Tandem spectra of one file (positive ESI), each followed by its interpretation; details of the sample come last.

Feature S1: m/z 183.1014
peak 113.9635 / 1000
peak 131.9740 / 539
peak 125.0595 / 495 (C7H9O2+ (C3H6O lost))
peak 165.0907 / 467 (C10H13O2+ (H2O lost))
peak 159.9688 / 425
peak 123.0802 / 296 (C8H11O+ (C2H4O2 lost))
peak 137.0959 / 285 (C9H13O+ (CH2O2 lost))
peak 141.9583 / 276
peak 183.1012 / 274 (C10H15O3+ (precursor))
peak 99.0439 / 244 (C5H7O2+ (C5H8O lost))
peak 72.9370 / 174
peak 123.0439 / 166 (C7H7O2+ (C3H8O lost))
peak 93.0697 / 162 (C7H9+ (C3H6O3 lost))
peak 95.0854 / 162 (C7H11+ (C3H4O3 lost))
peak 97.0646 / 145 (C6H9O+ (C4H6O2 lost))
peak 155.1063 / 130 (C9H15O2+ (CO lost))
peak 147.0802 / 113 (C10H11O+ (2 H2O lost))
peak 95.0490 / 110 (C6H7O+ (C4H8O2 lost))
peak 119.0853 / 85 (C9H11+ (CH2O2 + H2O lost))
peak 90.9475 / 84
peak 109.1010 / 78 (C8H13+ (C2H2O3 lost))
peak 81.0698 / 70 (C6H9+)
peak 155.0700 / 58 (C8H11O3+ (C2H4 lost))
peak 71.0491 / 52 (C4H7O+)
peak 141.0907 / 48 (C8H13O2+ (C2H2O lost))
peak 127.0750 / 45 (C7H11O2+ (C3H4O lost))
Identity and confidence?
Likely formula C10H14O3 ([M+H]+, ion C10H15O3+). Eluted at 1.3 min.

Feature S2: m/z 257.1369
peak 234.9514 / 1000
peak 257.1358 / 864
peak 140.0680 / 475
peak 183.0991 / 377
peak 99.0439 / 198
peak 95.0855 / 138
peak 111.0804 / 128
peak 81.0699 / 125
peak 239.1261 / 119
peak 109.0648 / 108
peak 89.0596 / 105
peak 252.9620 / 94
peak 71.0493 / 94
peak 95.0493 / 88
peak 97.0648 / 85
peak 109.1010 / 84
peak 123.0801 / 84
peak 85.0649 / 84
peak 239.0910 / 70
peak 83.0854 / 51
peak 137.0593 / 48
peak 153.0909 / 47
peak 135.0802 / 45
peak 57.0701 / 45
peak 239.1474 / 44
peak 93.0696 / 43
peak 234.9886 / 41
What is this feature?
Mass differences fit H2O to 239.1261. By mass alone: 123.0801 C8H11O+, 111.0804 C7H11O+, 109.1010 C8H13+, 109.0648 C7H9O+, 99.0439 C5H7O2+, 97.0648 C6H9O+, 95.0855 C7H11+, 95.0493 C6H7O+, 89.0596 C4H9O2+, 85.0649 C5H9O+, 83.0854 C6H11+, 81.0699 C6H9+, 71.0493 C4H7O+. Eluted at 1.2 min.

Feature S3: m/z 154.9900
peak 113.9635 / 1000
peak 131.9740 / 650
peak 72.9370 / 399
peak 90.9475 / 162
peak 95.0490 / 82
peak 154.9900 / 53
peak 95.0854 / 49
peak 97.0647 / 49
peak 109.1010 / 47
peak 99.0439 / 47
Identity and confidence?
Reads as inorganic or metal-containing ion. Eluted at 1.3 min.

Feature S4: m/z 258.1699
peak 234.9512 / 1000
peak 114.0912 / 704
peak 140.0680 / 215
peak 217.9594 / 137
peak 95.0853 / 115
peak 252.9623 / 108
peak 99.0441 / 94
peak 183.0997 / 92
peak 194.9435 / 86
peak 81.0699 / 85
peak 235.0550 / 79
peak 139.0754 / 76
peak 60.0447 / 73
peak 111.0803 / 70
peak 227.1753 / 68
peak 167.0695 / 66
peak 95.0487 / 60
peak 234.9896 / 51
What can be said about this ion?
Best ion formula, uncertain: C13H24NO4+. Some main peaks are unassigned, so the spectrum may be mixed. Eluted at 1.2 min.

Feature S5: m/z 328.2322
peak 89.0595 / 1000 (C4H9O2+)
peak 283.1746 / 875 (C12H27O7+ (C2H7N lost))
peak 133.0857 / 664 (C6H13O3+)
peak 177.1118 / 218 (C8H17O4+)
peak 264.8727 / 141
peak 282.8821 / 105
peak 226.8929 / 103
peak 254.8878 / 88
peak 304.8996 / 73
peak 284.1778 / 63
peak 328.2321 / 60 (C14H34NO7+ (precursor))
Annotation?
[M+NH4]+ of C14H30O7; best candidate, uncertain: CCOCCOCCOCCOCCOCCOCCO. Class: Organooxygen compounds. Eluted at 1.3 min.
Ranked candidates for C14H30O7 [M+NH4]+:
- 0.61 CCOCCOCCOCCOCCOCCOCCO
- 0.39 not listed

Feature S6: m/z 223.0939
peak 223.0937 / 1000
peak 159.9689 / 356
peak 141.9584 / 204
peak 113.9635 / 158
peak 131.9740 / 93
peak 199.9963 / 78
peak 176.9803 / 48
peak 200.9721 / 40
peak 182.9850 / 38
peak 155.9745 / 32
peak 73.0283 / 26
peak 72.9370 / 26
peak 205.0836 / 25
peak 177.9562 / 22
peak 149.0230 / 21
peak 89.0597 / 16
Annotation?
The ion is C10H16NaO4+. Another ion of the same compound would help confirm this. Eluted at 1.3 min.

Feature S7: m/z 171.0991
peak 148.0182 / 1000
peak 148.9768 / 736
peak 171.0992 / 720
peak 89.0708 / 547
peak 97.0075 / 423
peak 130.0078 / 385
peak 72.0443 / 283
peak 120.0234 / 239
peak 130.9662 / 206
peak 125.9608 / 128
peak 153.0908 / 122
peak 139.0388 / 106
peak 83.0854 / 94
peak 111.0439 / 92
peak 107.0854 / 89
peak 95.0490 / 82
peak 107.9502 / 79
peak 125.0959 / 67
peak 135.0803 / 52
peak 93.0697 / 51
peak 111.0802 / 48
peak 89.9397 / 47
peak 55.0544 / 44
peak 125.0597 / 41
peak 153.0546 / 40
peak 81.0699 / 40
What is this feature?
By mass alone: 111.0439 C6H7O2+, 95.0490 C6H7O+. Eluted at 1.3 min.

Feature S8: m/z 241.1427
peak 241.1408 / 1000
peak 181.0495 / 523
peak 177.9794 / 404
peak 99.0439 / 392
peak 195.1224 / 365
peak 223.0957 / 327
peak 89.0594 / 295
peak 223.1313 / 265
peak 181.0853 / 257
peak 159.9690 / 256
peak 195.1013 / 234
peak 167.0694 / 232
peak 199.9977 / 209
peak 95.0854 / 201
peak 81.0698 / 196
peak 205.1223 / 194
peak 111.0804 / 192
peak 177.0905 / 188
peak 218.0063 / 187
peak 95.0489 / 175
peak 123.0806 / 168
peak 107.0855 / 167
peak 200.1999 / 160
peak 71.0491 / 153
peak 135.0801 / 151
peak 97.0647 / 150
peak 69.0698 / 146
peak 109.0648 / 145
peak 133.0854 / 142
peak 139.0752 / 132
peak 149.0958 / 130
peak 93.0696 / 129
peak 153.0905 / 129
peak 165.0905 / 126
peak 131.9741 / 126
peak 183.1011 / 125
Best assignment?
Mass differences fit H2O to 223.1313, 2 H2O to 205.1223, C2H6O to 195.1013, C6H10O4 to 95.0854. By mass alone: 149.0958 C10H13O+, 139.0752 C8H11O2+, 135.0801 C9H11O+, 133.0854 C6H13O3+, 123.0806 C8H11O+, 111.0804 C7H11O+, 109.0648 C7H9O+, 107.0855 C8H11+, 99.0439 C5H7O2+, 97.0647 C6H9O+, 95.0854 C7H11+, 95.0489 C6H7O+, 93.0696 C7H9+, 89.0594 C4H9O2+, 81.0698 C6H9+, 71.0491 C4H7O+, 69.0698 C5H9+. Commonly read as 133.0854 (polyethylene glycol unit), 89.0594 (polyethylene glycol unit), though other structures fit. Eluted at 1.3 min.

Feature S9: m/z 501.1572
peak 501.1571 / 1000 (C20H30NaO13+ (precursor))
peak 137.0594 / 303 (C8H9O2+)
peak 317.0828 / 39 (C11H18NaO9+)
peak 140.0680 / 15
peak 369.1138 / 13
Best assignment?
Tentatively Kelampayoside A, COc1cc(OC2OC(COC3OCC(O)(CO)C3O)C(O)C(O)C2O)cc(OC)c1OC or a related isomer (C20H30O13, [M+Na]+). Eluted at 1.2 min.

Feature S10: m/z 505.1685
peak 203.0522 / 1000 (C6H12NaO6+)
peak 505.1656 / 448 (C23H30NaO11+ (precursor))
peak 325.1038 / 136 (C17H18NaO5+)
peak 137.0594 / 109 (C8H9O2+)
What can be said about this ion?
Tentatively Hovetrichoside A, COc1cc(C(CO)C(OC2OC(CO)C(O)C(O)C2O)c2ccc(O)c(OC)c2)ccc1O or a related isomer (C23H30O11, [M+Na]+). Class: Stilbenes. Eluted at 1.3 min.
Ranked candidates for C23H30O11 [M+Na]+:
- 0.61 Hovetrichoside A, COc1cc(C(CO)C(OC2OC(CO)C(O)C(O)C2O)c2ccc(O)c(OC)c2)ccc1O
- 0.39 not listed

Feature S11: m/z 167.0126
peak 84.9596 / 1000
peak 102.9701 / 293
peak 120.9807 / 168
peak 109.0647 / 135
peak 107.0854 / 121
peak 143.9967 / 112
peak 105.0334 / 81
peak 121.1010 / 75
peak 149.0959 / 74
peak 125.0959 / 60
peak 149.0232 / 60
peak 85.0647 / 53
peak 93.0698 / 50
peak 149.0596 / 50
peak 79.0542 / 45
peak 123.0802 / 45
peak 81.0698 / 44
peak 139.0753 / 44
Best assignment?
Reads as inorganic or metal-containing ion. This scan alone may not settle the call. Eluted at 1.3 min.

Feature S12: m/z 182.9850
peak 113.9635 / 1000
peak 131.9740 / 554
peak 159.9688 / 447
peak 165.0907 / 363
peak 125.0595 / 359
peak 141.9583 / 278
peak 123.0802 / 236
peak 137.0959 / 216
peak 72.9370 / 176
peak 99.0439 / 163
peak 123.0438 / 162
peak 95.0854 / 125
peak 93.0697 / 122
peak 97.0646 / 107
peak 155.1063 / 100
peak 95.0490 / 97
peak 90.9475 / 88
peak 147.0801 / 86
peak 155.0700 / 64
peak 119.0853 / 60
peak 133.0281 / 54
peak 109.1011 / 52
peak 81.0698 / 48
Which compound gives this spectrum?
Probably not a sample metabolite as such: iron adduct ion, FeC5H7N2O2+. Eluted at 1.2 min.

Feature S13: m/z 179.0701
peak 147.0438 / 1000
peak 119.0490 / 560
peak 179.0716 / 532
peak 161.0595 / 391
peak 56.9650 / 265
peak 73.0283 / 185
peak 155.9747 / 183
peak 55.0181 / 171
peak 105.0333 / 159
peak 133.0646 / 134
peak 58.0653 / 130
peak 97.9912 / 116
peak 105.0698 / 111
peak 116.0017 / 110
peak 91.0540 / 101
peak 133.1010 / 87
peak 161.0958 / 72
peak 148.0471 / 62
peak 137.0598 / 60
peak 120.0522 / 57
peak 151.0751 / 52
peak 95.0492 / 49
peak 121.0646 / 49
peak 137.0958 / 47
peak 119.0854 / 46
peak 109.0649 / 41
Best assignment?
Mass differences fit H2O to 161.0595, CH4O to 147.0438, CH2O2 to 133.0646, C2H4O2 to 119.0490. By mass alone: 151.0751 C9H11O2+, 137.0598 C8H9O2+, 105.0698 C8H9+, 91.0540 C7H7+, 73.0283 C3H5O2+, 58.0653 C3H8N+, 55.0181 C3H3O+. Eluted at 1.4 min.

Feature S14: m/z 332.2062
peak 149.0595 / 1000 (C9H9O2+)
peak 167.0701 / 691 (C9H11O3+)
peak 137.0596 / 573 (C8H9O2+)
peak 105.0334 / 86 (C7H5O+)
peak 288.0989 / 68
peak 150.0635 / 56
Identity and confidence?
Best ion formula, uncertain: C16H30NO6+. This scan alone may not settle the call. Eluted at 1.3 min.

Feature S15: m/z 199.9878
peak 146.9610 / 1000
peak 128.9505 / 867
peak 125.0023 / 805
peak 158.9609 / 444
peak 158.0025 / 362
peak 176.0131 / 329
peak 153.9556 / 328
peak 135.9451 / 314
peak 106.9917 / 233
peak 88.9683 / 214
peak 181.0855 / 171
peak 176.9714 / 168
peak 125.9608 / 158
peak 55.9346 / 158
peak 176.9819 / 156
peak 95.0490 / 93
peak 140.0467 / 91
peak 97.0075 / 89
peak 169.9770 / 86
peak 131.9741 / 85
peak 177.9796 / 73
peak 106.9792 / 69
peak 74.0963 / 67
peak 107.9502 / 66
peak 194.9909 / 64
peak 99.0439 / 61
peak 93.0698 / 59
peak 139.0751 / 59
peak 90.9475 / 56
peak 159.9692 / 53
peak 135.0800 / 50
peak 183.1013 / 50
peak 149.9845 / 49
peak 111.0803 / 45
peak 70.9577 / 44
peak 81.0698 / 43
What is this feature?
Probably not a sample metabolite as such: iron adduct ion, FeC5H8N2O3+. Eluted at 1.3 min.

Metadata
Source given for the study: built environment
Acquired on: Q Exactive
Extract: 50% ethanol
Method: C18 positive ESI Q Exactive Plus
Surface location: floor_by_exit
Setting: office building
Material: cloth surface swab
Study: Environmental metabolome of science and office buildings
